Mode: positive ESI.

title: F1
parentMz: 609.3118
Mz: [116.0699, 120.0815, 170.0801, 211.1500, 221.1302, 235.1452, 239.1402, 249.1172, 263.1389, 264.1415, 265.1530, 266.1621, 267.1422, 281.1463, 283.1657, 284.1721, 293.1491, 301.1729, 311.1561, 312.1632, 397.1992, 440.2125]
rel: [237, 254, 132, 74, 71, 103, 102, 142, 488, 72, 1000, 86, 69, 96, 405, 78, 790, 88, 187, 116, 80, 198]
ion: ["C5H10NO2+", "C8H10N+", "C8H12NO3+", null, null, "C13H19N2O2+", "C12H19N2O3+", null, "C14H19N2O3+", null, "C14H21N2O3+", null, null, null, "C14H23N2O4+", null, "C15H21N2O4+", "C9H25N4O7+", "C10H23N4O7+", null, "C24H29O5+", null]
-> Best ion formula, uncertain: C29H45N4O10+. A better scan would help confirm this. Estimated probability 0.64. Eluted at 3.5 min.

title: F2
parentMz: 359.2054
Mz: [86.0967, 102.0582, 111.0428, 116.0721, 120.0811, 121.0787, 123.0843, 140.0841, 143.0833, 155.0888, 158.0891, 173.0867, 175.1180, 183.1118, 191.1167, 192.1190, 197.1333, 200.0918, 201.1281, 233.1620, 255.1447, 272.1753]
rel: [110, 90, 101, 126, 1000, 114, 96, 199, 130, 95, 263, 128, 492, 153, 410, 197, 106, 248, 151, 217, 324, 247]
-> Fragments with one fitting formula: 120.0811 C8H10N+, 86.0967 C5H12N+. Possible markers: 120.0811 (phenylalanine immonium). Eluted at 3.4 min.

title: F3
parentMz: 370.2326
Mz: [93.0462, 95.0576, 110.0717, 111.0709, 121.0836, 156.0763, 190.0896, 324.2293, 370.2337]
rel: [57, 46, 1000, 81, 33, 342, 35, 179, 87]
ion: [null, null, "C5H8N3+", null, null, "C6H10N3O2+", null, "C17H30N3O3+ loss of CH2O2", "C18H32N3O5+ (precursor)"]
-> Best ion formula, uncertain: C18H32N3O5+. Estimated probability 0.84. Eluted at 3.3 min.

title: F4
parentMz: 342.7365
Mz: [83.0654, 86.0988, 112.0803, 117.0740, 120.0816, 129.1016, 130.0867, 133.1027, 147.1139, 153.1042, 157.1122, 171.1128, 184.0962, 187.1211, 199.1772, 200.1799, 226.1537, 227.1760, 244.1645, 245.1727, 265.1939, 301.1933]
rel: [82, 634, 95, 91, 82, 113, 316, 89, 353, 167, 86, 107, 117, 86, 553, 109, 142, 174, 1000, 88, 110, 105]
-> Fragments with one fitting formula: 130.0867 C6H12NO2+, 120.0816 C8H10N+. Eluted at 3.3 min.

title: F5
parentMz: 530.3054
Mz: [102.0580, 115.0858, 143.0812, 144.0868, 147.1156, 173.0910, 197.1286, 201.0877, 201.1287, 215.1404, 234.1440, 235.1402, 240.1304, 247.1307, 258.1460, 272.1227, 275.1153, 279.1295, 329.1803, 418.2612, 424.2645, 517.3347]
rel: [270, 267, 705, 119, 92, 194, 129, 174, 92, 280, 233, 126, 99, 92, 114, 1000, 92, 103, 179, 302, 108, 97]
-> Fragments with one fitting formula: 143.0812 C6H11N2O2+, 115.0858 C5H11N2O+. Eluted at 3.4 min.

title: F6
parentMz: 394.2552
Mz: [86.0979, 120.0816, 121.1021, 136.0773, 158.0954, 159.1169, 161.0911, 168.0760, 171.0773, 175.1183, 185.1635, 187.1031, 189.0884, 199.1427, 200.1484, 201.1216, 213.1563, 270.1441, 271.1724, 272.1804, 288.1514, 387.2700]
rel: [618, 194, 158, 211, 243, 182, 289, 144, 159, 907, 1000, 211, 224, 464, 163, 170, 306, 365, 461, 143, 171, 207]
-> Fragments with one fitting formula: 168.0760 C7H10N3O2+, 161.0911 C6H13N2O3+, 159.1169 C12H15+, 158.0954 C11H12N+, 120.0816 C8H10N+. Possible markers: 120.0816 (phenylalanine immonium). Eluted at 3.5 min.

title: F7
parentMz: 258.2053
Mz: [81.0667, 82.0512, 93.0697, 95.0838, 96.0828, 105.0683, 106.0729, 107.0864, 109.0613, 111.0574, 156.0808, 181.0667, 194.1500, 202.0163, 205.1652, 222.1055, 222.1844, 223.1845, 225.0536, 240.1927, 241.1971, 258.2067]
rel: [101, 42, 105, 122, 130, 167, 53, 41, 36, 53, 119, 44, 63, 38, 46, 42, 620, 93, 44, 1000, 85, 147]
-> Best ion formula, uncertain: C14H28NO3+. Eluted at 3.4 min.

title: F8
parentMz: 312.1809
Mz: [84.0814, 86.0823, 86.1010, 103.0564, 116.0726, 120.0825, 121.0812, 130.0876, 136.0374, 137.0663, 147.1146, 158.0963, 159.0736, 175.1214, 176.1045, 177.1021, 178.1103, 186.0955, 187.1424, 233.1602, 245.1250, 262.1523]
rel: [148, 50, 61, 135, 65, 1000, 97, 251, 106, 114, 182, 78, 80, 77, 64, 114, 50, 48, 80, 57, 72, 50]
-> Fragments with one fitting formula: 84.0814 C5H10N+. Eluted at 3.2 min.

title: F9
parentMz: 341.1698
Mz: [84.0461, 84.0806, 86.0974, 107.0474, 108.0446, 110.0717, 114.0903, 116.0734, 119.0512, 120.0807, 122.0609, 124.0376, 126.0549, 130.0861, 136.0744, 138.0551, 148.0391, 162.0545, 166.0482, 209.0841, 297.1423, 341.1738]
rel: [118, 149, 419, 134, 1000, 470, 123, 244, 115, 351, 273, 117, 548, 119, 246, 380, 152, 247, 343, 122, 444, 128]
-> Fragments with one fitting formula: 138.0551 C7H8NO2+, 120.0807 C8H10N+, 108.0446 C6H6NO+, 84.0806 C5H10N+. Possible markers: 120.0807 (phenylalanine immonium). Eluted at 3.1 min.

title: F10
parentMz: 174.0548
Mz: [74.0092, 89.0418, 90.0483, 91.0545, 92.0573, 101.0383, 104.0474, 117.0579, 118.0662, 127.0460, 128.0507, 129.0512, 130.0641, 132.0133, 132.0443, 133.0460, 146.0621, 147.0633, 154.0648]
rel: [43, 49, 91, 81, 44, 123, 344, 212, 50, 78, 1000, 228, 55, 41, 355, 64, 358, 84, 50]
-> Composition C10H8NO2+; not identified further. This ion alone may not settle the call. Eluted at 3.2 min.

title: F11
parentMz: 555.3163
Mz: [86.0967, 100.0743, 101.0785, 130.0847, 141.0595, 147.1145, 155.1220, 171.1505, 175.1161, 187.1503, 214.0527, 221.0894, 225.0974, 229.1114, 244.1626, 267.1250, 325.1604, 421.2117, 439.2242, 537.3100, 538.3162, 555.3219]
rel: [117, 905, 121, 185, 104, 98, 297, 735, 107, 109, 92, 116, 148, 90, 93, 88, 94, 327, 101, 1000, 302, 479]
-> Fragments with one fitting formula: 86.0967 C5H12N+. Eluted at 3.2 min.

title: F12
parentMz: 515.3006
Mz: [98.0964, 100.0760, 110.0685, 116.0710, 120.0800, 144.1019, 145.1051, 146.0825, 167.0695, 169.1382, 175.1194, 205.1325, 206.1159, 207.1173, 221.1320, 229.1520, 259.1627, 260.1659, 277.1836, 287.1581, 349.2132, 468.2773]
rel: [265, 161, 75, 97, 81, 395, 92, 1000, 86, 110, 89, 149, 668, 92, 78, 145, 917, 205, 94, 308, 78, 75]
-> Fragments with one fitting formula: 144.1019 C7H14NO2+, 120.0800 C8H10N+, 116.0710 C5H10NO2+, 100.0760 C5H10NO+, 98.0964 C6H12N+. Eluted at 3.5 min.

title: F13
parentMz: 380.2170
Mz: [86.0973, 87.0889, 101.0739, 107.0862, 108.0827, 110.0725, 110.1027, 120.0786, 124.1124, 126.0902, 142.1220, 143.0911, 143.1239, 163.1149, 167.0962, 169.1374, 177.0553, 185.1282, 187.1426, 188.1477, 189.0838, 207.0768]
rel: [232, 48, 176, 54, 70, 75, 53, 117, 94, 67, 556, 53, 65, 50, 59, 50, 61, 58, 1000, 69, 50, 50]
ion: ["C5H12N+", null, null, "C8H11+", null, null, null, null, "C8H14N+", "C7H12NO+", "C8H16NO+", null, null, null, null, null, "C10H9O3+", "C9H17N2O2+", "C9H19N2O2+", null, null, "C10H11N2O3+"]
-> Likely formula C19H29N3O5 ([M+H]+, ion C19H30N3O5+). Estimated probability 0.74. Eluted at 3.5 min.
Structure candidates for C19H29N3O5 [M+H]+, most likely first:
Thr-Leu-Phe, CC(C)CC(NC(=O)C(N)C(C)O)C(=O)NC(Cc1ccccc1)C(=O)O: 0.06
Thr-Ile-Phe, CCC(C)C(NC(=O)C(N)C(C)O)C(=O)NC(Cc1ccccc1)C(=O)O: 0.05
none of these: 0.89

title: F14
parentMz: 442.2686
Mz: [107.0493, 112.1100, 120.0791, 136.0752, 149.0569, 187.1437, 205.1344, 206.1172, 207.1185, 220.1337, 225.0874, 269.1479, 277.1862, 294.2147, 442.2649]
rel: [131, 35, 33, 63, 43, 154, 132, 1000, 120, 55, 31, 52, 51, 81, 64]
ion: ["C7H7O+", null, null, "C8H10NO+", null, "C9H19N2O2+", "C12H17N2O+", "C12H16NO2+", null, "C13H18NO2+", null, "C13H21N2O4+", null, null, "C25H36N3O4+ (precursor)"]
-> Likely formula C25H35N3O4 ([M+H]+, ion C25H36N3O4+). Likely class: Phenols. Estimated probability 0.82. Eluted at 3.5 min.
Structure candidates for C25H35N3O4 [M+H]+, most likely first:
O=C(CCc1ccc(O)cc1)NCCCCNCCCNC(=O)CCc1ccc(O)cc1 (in silico): 0.09
NCCCCN(CCCNC(=O)CCc1ccc(O)cc1)C(=O)CCc1ccc(O)cc1 (in silico): 0.08
none of these: 0.83

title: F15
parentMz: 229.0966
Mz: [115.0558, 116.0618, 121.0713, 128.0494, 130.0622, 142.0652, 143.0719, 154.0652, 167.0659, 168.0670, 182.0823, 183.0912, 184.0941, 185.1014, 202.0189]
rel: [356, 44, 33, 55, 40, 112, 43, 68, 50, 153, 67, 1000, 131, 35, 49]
ion: [null, null, null, "C9H6N+", null, "C10H8N+ loss of C3H5NO2", null, "C11H8N+ loss of C2H5NO2", null, "C11H8N2+•", null, "C12H11N2+ loss of CH2O2", null, null, null]
-> [M+H]+ of C13H12N2O2; best candidate, uncertain: CC1=NC(C(=O)O)Cc2c1[nH]c1ccccc21. Estimated probability 0.70. Eluted at 3.1 min.
Structure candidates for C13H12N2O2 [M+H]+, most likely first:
CC1=NC(C(=O)O)Cc2c1[nH]c1ccccc21: 0.70
none of these: 0.30

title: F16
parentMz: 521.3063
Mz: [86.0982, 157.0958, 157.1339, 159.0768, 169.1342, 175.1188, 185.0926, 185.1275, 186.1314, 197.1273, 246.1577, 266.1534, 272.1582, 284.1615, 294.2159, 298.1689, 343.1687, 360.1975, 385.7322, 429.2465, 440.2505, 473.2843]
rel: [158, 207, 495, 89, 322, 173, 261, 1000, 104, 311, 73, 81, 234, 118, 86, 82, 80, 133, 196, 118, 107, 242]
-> Fragments with one fitting formula: 169.1342 C9H17N2O+, 157.1339 C8H17N2O+. Eluted at 3.5 min.

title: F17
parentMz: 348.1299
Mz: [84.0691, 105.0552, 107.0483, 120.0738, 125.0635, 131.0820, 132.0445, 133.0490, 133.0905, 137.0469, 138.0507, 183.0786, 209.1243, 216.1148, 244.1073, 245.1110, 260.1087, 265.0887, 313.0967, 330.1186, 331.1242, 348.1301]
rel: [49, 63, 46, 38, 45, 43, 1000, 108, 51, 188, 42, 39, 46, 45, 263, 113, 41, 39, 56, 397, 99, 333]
ion: [null, "C4H9O3+", "C7H7O+", null, null, "C5H11N2O2+", "C8H6NO+", null, null, "C7H7NO2+•", null, null, null, null, "C13H14N3O2+", null, null, null, null, "C15H16N5O4+ loss of H2O", null, "C15H18N5O5+ (precursor)"]
-> Best ion formula, uncertain: C15H18N5O5+. This ion alone may not settle the call. Estimated probability 0.53. Eluted at 3.0 min.

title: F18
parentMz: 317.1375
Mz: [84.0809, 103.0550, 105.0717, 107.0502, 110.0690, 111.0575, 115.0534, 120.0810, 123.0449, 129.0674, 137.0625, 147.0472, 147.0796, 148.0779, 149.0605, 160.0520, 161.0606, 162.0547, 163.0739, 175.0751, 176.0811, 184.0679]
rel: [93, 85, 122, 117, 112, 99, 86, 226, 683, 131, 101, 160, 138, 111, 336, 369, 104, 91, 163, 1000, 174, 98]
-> Fragments with one fitting formula: 120.0810 C8H10N+, 115.0534 C9H7+, 103.0550 C8H7+, 84.0809 C5H10N+. Possible markers: 120.0810 (phenylalanine immonium). Eluted at 3.2 min.

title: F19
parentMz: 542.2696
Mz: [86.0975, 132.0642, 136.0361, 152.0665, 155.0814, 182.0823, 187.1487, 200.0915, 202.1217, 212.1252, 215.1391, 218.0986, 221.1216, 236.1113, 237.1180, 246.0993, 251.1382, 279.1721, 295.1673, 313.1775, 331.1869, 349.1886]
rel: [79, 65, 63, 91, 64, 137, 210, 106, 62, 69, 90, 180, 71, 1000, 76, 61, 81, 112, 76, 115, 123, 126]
ion: [null, null, null, "C3H10N3O4+", "C7H11N2O2+", null, "C14H19+", "C9H14NO4+", "C13H16NO+", null, "C10H19N2O3+", null, null, "C9H18NO6+", null, null, "C13H19N2O3+", null, null, null, "C15H27N2O6+", null]
-> Likely formula C25H39N3O10 ([M+H]+, ion C25H40N3O10+). A better scan would help confirm this. Estimated probability 0.87. Eluted at 3.4 min.
Structure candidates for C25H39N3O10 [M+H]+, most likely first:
CC(C)CC(NC(=O)C(NCC(=O)C(O)C(O)C(O)CO)C(C)O)C(=O)NC(Cc1ccccc1)C(=O)O (in silico): 0.15
none of these: 0.85

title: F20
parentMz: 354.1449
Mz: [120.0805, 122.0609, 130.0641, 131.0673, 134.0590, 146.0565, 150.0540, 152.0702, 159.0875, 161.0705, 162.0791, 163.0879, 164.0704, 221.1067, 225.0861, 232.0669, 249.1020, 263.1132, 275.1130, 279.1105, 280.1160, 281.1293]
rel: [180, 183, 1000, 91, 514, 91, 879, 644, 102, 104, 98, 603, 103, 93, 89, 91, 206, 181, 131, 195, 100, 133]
ion: ["C8H10N+", null, "C9H8N+", null, "C8H8NO+", "C4H8N3O3+", "C8H8NO2+", "C8H10NO2+", null, "C9H9N2O+", null, null, "C9H10NO2+", "C15H13N2+", "C10H13N2O4+", null, "C16H13N2O+", "C14H17NO4+•", "C15H17NO4+•", null, null, "C17H17N2O2+ loss of C2H3NO2"]
-> Likely formula C19H19N3O4 ([M+H]+, ion C19H20N3O4+). A better scan would help confirm this. Estimated probability 0.80. Eluted at 3.3 min.
Structure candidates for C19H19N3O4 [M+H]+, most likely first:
Cc1ncc(CO)c(C2NC(C(=O)O)Cc3c2[nH]c2ccccc32)c1O: 0.33
Cc1ncc(CO)c(C=NC(Cc2c[nH]c3ccccc23)C(=O)O)c1O: 0.07
none of these: 0.60

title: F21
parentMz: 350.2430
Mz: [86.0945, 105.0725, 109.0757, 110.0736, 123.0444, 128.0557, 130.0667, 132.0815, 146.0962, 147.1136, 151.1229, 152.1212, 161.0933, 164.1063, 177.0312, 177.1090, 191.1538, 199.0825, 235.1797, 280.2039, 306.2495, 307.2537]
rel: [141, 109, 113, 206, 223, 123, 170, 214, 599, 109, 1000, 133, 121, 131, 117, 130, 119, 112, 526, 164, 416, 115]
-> Fragments with one fitting formula: 151.1229 C9H15N2+, 146.0962 C10H12N+, 132.0815 C9H10N+, 123.0444 C7H7O2+, 109.0757 C6H9N2+. Candidate ion formulas, none certain: C19H32N3O3+, score 0.27. Eluted at 3.3 min.

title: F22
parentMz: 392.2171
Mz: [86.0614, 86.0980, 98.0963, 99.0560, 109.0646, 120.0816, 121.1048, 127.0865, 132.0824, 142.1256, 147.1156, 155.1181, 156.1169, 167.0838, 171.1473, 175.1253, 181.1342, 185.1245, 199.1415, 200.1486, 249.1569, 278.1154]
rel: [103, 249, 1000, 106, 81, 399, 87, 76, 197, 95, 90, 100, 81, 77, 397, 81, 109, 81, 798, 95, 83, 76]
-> Fragments with one fitting formula: 155.1181 C8H15N2O+, 120.0816 C8H10N+, 99.0560 C4H7N2O+, 98.0963 C6H12N+. Possible markers: 120.0816 (phenylalanine immonium). Eluted at 3.5 min.

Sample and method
Species: Mus musculus
MS platform: maXis
Preparation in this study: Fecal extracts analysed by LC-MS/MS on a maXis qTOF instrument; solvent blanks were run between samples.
Time: before antibiotics
Method: maXis qTOF, LC-MS/MS
Treatment: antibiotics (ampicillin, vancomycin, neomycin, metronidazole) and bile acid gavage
Material: feces
Study: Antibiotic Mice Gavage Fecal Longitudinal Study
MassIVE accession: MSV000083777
